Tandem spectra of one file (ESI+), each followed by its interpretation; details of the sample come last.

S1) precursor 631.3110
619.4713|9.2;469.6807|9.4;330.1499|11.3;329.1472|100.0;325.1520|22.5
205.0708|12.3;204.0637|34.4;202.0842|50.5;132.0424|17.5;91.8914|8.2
Tentative composition C33H44N4NaO7+. Retention time: 3.7 min.
Candidates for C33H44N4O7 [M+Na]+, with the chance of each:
- CCC1=C(C)C(Cc2[nH]c(Cc3[nH]c(CC4NC(=O)C(C)=C4CCO)c(C)c3CCC(=O)O)c(CCC(=O)O)c2C)NC1=O: 0.25
- not listed: 0.75
Peaks:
- 204.0637 = C9H11NNaO3+
- 202.0842 = C10H13NNaO2+
- 132.0424 = C6H7NNaO+

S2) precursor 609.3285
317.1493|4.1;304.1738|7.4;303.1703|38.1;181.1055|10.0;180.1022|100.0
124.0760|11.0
Tentative composition C33H45N4O7+. Likely class: Tetrapyrroles and derivatives. Retention time: 3.7 min.
Peaks:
- 317.1493 = C17H21N2O4+
- 303.1703 = C17H23N2O3+
- 180.1022 = C10H14NO2+
- 124.0760 = C7H10NO+

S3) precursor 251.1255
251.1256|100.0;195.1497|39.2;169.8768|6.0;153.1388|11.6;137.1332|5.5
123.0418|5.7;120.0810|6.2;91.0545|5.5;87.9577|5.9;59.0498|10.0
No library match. No formula scored well. Low-mass fragments fit 137.1332 C10H17+, 120.0810 C8H10N+, 59.0498 C3H7O+. Often a marker: 120.0810 (phenylalanine immonium); isomers are possible. Retention time: 3.7 min.

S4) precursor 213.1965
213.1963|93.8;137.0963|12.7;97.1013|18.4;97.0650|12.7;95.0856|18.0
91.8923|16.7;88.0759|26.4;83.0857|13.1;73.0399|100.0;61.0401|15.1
Likely formula C12H24N2O ([M+H]+, ion C12H25N2O+). Retention time: 3.7 min.
Peaks:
- 213.1963 = C12H25N2O+ precursor
- 97.1013 = C7H13+
- 97.0650 = C6H9O+
- 95.0856 = C7H11+
- 88.0759 = C4H10NO+
- 83.0857 = C6H11+
- 73.0399 = C2H5N2O+

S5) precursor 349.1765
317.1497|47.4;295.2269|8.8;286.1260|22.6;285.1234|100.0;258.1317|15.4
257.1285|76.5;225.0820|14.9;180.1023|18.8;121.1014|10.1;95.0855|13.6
Tentative composition C18H25N2O5+. Retention time: 3.7 min.
Peaks:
- 317.1497 = C17H21N2O4+ (loss of CH4O)
- 285.1234 = C16H17N2O3+ (loss of C2H8O2)
- 257.1285 = C15H17N2O2+ (loss of C3H8O3)
- 180.1023 = C10H14NO2+
- 121.1014 = C9H13+
- 95.0855 = C7H11+

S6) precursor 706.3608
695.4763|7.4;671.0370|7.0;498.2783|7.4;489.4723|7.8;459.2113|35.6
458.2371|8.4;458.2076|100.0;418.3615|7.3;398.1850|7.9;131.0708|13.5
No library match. No formula scored well. Low-mass fragments fit 131.0708 C6H11O3+. Retention time: 3.7 min.

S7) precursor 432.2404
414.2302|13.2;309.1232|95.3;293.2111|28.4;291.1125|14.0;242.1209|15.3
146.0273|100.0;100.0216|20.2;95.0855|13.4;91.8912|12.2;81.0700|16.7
Tentative composition C21H38NO6S+. A better scan would help confirm this. Retention time: 3.7 min.
Peaks:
- 414.2302 = C21H36NO5S+ (loss of H2O)
- 293.2111 = C18H29O3+
- 242.1209 = C12H20NO2S+
- 146.0273 = C5H8NO2S+
- 100.0216 = C4H6NS+
- 95.0855 = C7H11+
- 81.0700 = C6H9+

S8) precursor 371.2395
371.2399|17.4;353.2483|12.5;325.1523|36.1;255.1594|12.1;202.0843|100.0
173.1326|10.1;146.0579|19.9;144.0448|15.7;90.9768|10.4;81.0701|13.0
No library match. No formula scored well. Low-mass fragments fit 173.1326 C13H17+, 81.0701 C6H9+. Retention time: 3.7 min.

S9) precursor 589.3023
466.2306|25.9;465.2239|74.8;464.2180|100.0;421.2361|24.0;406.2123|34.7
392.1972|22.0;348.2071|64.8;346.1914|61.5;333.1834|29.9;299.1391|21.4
Likely formula C33H40N4O6 ([M+H]+, ion C33H41N4O6+). Likely class: Tetrapyrroles and derivatives. Retention time: 3.7 min.
Candidates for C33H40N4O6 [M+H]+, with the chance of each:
- CC=C1C(=CC2=NC(=Cc3[nH]c(CC4NC(=O)C(CC)=C4C)c(C)c3CCC(=O)O)C(CCC(=O)O)=C2C)NC(=O)C1C (in silico): 0.10
- not listed: 0.90
Peaks:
- 464.2180 = C26H30N3O5+
- 421.2361 = C25H31N3O3+•
- 406.2123 = C24H28N3O3+
- 392.1972 = C23H26N3O3+
- 348.2071 = C22H26N3O+
- 346.1914 = C22H24N3O+
- 333.1834 = C21H23N3O+•
- 299.1391 = C17H19N2O3+

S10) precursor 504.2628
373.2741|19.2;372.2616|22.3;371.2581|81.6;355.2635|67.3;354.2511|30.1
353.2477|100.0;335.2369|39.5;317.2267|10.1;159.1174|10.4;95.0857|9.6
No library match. No formula scored well. Low-mass fragments fit 159.1174 C12H15+, 95.0857 C7H11+. Retention time: 3.7 min.

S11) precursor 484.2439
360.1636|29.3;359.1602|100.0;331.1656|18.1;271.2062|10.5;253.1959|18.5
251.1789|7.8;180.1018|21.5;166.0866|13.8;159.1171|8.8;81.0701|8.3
Likely formula C26H33N3O6 ([M+H]+, ion C26H34N3O6+). A better scan would help confirm this. Retention time: 3.7 min.
Peaks:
- 359.1602 = C19H23N2O5+
- 331.1656 = C18H23N2O4+
- 271.2062 = C19H27O+
- 253.1959 = C19H25+
- 251.1789 = C19H23+
- 180.1018 = C10H14NO2+
- 166.0866 = C9H12NO2+
- 159.1171 = C12H15+
- 81.0701 = C6H9+

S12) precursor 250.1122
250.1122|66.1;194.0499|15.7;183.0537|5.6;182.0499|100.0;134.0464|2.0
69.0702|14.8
Tentatively N-(3-methylbut-2-enyl)-2-methylsulfanyl-7H-purin-6-amine, CSc1nc(NCC=C(C)C)c2[nH]cnc2n1 (C11H15N5S, [M+H]+). Retention time: 3.7 min.
Candidates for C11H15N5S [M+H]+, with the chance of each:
- N-(3-methylbut-2-enyl)-2-methylsulfanyl-7H-purin-6-amine, CSc1nc(NCC=C(C)C)c2[nH]cnc2n1: 0.62
- not listed: 0.38
Peaks:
- 250.1122 = C11H16N5S+ precursor
- 194.0499 = C7H8N5S+ (loss of C4H8)
- 182.0499 = C6H8N5S+ (loss of C5H8)
- 69.0702 = C5H9+

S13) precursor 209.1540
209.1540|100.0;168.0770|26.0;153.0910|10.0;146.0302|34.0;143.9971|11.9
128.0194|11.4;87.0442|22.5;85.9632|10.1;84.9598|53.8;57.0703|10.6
Tentative composition C13H21O2+. A better scan would help confirm this. Retention time: 3.8 min.

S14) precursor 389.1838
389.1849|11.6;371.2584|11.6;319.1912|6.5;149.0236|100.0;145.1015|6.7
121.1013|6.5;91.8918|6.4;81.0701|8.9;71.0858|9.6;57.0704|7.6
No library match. Tentative formulas, best first: C22H26N2NaO3+ (score 0.10, explains 82%). Low-mass fragments fit 145.1015 C11H13+, 121.1013 C9H13+, 81.0701 C6H9+, 71.0858 C5H11+, 57.0704 C4H9+. Retention time: 3.8 min.

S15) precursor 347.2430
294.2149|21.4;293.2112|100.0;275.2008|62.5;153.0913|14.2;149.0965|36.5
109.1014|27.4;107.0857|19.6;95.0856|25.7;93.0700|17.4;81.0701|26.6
Likely formula C18H34O6 ([M+H]+, ion C18H35O6+). Retention time: 3.8 min.
Candidates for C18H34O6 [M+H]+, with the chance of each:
- Phloionic acid, O=C(O)CCCCCCCC(O)C(O)CCCCCCCC(=O)O: 0.30
- not listed: 0.70
Peaks:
- 293.2112 = C18H29O3+ (loss of 3 H2O)
- 275.2008 = C18H27O2+ (loss of H8O4)
- 153.0913 = C9H13O2+
- 149.0965 = C10H13O+
- 109.1014 = C8H13+
- 107.0857 = C8H11+
- 95.0856 = C7H11+
- 93.0700 = C7H9+
- 81.0701 = C6H9+

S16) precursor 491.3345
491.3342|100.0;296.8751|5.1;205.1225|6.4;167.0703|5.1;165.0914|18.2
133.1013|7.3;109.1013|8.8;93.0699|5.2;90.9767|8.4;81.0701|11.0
Likely formula C27H48O6 ([M+Na]+, ion C27H48NaO6+). This ion alone may not settle the call. Retention time: 3.8 min.
Peaks:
- 491.3342 = C27H48NaO6+ precursor
- 205.1225 = C13H17O2+
- 167.0703 = C9H11O3+
- 165.0914 = C10H13O2+
- 133.1013 = C10H13+
- 109.1013 = C8H13+
- 93.0699 = C7H9+
- 81.0701 = C6H9+

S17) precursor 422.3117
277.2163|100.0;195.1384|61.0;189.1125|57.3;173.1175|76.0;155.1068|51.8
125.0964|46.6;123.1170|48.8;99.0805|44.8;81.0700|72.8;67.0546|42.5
Likely the lipid MG 18:1;O3 (C21H40O7, [M+NH4]+). Retention time: 3.8 min.
Peaks:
- 277.2163 = C18H29O2+
- 195.1384 = C12H19O2+
- 189.1125 = C9H17O4+
- 173.1175 = C9H17O3+
- 155.1068 = C9H15O2+
- 125.0964 = C8H13O+
- 123.1170 = C9H15+
- 99.0805 = C6H11O+
- 81.0700 = C6H9+
- 67.0546 = C5H7+

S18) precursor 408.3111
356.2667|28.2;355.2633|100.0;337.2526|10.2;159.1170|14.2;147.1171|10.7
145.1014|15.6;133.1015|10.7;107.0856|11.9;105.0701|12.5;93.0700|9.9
[M+NH4]+ of C24H38O4; a weak lead is 7alpha-hydroxy-3-oxo-5beta-cholan-24-oate, CC(CCC(=O)O)C1CCC2C3C(O)CC4CC(=O)CCC4(C)C3CCC12C or something close to it. Likely class: Steroids and steroid derivatives. Retention time: 3.8 min.
Candidates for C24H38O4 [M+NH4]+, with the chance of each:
- Apocholic acid, CC(CCC(=O)O)C1CCC2=C3CCC4CC(O)CCC4(C)C3CC(O)C21C: 0.30
- 7alpha-hydroxy-3-oxo-5beta-cholan-24-oate, CC(CCC(=O)O)C1CCC2C3C(O)CC4CC(=O)CCC4(C)C3CCC12C: 0.12
- not listed: 0.58
Peaks:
- 355.2633 = C24H35O2+ (loss of 2 H2O + NH3)
- 337.2526 = C24H33O+ (loss of H9NO3)
- 159.1170 = C12H15+
- 147.1171 = C11H15+
- 145.1014 = C11H13+
- 133.1015 = C10H13+
- 107.0856 = C8H11+
- 105.0701 = C8H9+
- 93.0700 = C7H9+

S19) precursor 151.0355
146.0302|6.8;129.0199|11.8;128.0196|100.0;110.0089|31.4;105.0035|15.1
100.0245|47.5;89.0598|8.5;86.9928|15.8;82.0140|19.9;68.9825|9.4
Probably not a sample metabolite as such: magnesium adduct ion, MgC5H7N2O2+. Retention time: 3.8 min.

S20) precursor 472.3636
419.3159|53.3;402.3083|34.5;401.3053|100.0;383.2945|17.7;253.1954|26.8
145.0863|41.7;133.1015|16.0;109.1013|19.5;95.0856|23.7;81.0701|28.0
Likely formula C26H46O6 ([M+NH4]+, ion C26H50NO6+). Likely class: Steroids and steroid derivatives. Retention time: 3.8 min.
Candidates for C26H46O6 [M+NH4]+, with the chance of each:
- 27-Norcholestanehexol, CC(CCC(O)C(O)CO)C1CCC2C3C(O)CC4CC(O)CCC4(C)C3CC(O)C12C: 0.44
- not listed: 0.56
Peaks:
- 419.3159 = C26H43O4+ (loss of 2 H2O + NH3)
- 401.3053 = C26H41O3+ (loss of H9NO3)
- 383.2945 = C26H39O2+ (loss of H11NO4)
- 253.1954 = C19H25+
- 145.0863 = C7H13O3+
- 133.1015 = C10H13+
- 109.1013 = C8H13+
- 95.0856 = C7H11+
- 81.0701 = C6H9+

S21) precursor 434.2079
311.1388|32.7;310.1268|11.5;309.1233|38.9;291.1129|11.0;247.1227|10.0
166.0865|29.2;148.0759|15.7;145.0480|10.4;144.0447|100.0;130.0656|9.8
Likely formula C25H27N3O4 ([M+H]+, ion C25H28N3O4+). Retention time: 3.8 min.
Peaks:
- 311.1388 = C18H19N2O3+
- 309.1233 = C18H17N2O3+
- 291.1129 = C18H15N2O2+
- 247.1227 = C17H15N2+
- 166.0865 = C9H12NO2+
- 148.0759 = C9H10NO+
- 144.0447 = C9H6NO+
- 130.0656 = C9H8N+

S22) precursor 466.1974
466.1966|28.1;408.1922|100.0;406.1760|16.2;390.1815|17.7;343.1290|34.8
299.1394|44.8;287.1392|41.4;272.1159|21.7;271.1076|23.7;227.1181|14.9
Tentative composition C25H28N3O6+. Retention time: 3.9 min.
Peaks:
- 466.1966 = C25H28N3O6+ precursor
- 408.1922 = C23H26N3O4+ (loss of C2H2O2)
- 406.1760 = C23H24N3O4+ (loss of C2H4O2)
- 390.1815 = C23H24N3O3+ (loss of C2H4O3)
- 343.1290 = C18H19N2O5+
- 299.1394 = C17H19N2O3+
- 287.1392 = C16H19N2O3+
- 272.1159 = C15H16N2O3+•
- 271.1076 = C15H15N2O3+
- 227.1181 = C14H15N2O+

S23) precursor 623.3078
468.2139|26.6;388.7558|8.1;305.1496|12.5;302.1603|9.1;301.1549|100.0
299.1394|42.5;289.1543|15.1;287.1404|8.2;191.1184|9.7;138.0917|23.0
Likely formula C33H42N4O8 ([M+H]+, ion C33H43N4O8+). Retention time: 3.9 min.
Peaks:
- 468.2139 = C25H30N3O6+
- 305.1496 = C16H21N2O4+
- 301.1549 = C17H21N2O3+
- 299.1394 = C17H19N2O3+
- 289.1543 = C16H21N2O3+
- 287.1404 = C16H19N2O3+
- 191.1184 = C11H15N2O+
- 138.0917 = C8H12NO+

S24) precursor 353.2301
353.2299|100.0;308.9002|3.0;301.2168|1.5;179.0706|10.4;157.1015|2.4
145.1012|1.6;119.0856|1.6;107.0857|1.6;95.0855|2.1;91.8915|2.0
Tentative composition C18H34NaO5+. A better scan would help confirm this. Retention time: 3.9 min.

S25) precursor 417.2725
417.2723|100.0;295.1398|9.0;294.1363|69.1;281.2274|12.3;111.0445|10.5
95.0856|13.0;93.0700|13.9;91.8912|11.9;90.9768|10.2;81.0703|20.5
Likely formula C22H38N2O4 ([M+Na]+, ion C22H38N2NaO4+). This ion alone may not settle the call. Retention time: 3.9 min.
Peaks:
- 417.2723 = C22H38N2NaO4+ precursor
- 281.2274 = C21H29+
- 111.0445 = C6H7O2+
- 95.0856 = C7H11+
- 93.0700 = C7H9+
- 81.0703 = C6H9+

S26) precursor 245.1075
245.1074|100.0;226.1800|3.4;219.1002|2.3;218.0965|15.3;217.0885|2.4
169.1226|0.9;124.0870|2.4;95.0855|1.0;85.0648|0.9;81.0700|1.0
Tentative composition C17H13N2+. The call may need more than this one scan. Retention time: 3.9 min.
Peaks:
- 245.1074 = C17H13N2+ precursor
- 218.0965 = C16H12N+ (loss of HCN)
- 217.0885 = C16H11N+•

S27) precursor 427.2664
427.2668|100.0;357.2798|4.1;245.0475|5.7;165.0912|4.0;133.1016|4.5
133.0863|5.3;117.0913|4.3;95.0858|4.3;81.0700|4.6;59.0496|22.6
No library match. No formula scored well. Low-mass fragments fit 133.1016 C10H13+, 133.0863 C6H13O3+, 117.0913 C6H13O2+, 95.0858 C7H11+, 81.0700 C6H9+, 59.0496 C3H7O+. Often a marker: 133.0863 (polyethylene glycol unit); isomers are possible. Retention time: 3.9 min.

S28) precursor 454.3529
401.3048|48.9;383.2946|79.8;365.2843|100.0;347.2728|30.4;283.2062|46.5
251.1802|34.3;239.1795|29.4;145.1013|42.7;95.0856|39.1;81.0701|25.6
Likely formula C26H44O5 ([M+NH4]+, ion C26H48NO5+). Likely class: Steroids and steroid derivatives. Retention time: 3.9 min.
Peaks:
- 401.3048 = C26H41O3+ (loss of 2 H2O + NH3)
- 383.2946 = C26H39O2+ (loss of H9NO3)
- 365.2843 = C26H37O+ (loss of H11NO4)
- 239.1795 = C18H23+
- 145.1013 = C11H13+
- 95.0856 = C7H11+
- 81.0701 = C6H9+

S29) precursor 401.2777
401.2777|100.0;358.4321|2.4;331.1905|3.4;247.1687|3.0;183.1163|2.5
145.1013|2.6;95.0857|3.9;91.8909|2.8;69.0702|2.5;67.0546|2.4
The ion is C22H38N2NaO3+. A better scan would help confirm this. Retention time: 3.9 min.
Candidates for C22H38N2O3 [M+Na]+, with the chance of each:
- CC(=O)NC1CCC2(C)CCC(C(C)C(=O)NC3CCCC3)C(O)C2C1C: 0.15
- CC(=O)NC1CCC2(C)CCC(C(C)C(=O)N3CCCCC3)C(O)C2C1C: 0.09
- CC(C)NC(=O)C(C)C1CCC2(C)CCC(NC(=O)C3CC3)C(C)C2C1O: 0.08
- CC1(C)CC2(CC(C)(C)N1)OC1(C=CCC(O)CCCCCCC1)NC2=O (in silico): 0.08
- not listed: 0.60
Peaks:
- 401.2777 = C22H38N2NaO3+ precursor
- 247.1687 = C16H23O2+
- 183.1163 = C14H15+
- 145.1013 = C11H13+
- 95.0857 = C7H11+
- 69.0702 = C5H9+
- 67.0546 = C5H7+

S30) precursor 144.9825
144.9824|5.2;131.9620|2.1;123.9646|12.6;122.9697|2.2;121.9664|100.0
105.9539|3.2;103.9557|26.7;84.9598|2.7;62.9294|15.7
Reads as inorganic or metal-containing ion. Retention time: 4.0 min.

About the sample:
Organism: Homo sapiens
Mass spectrometer: Q Exactive
Preparation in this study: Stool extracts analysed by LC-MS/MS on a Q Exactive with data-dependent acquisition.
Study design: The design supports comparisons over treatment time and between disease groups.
Material: feces
Clinical group: Crohn's disease
Time: week 6
Dataset: Untargeted Metabolomics Samples UCSD
